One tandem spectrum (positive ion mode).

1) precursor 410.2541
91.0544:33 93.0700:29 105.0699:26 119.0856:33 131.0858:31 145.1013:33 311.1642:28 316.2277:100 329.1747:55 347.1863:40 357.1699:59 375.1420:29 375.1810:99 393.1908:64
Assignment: Best ion formula, uncertain: C22H36NO6+. RT 6.6 min.
Annotated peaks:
- 91.0544: C7H7+
- 93.0700: C7H9+
- 105.0699: C8H9+
- 119.0856: C9H11+
- 131.0858: C10H11+
- 145.1013: C11H13+
- 311.1642: C20H23O3+ (C2H13NO3 lost)
- 316.2277: C20H30NO2+ (C2H6O4 lost)
- 329.1747: C20H25O4+ (C2H11NO2 lost)
- 347.1863: C20H27O5+ (C2H9NO lost)

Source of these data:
Source given for the study: Ocean Environmental Samples
MS platform: Q Exactive
Sample: method: Q Exactive
Dataset: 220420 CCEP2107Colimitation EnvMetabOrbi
Tags: Ocean
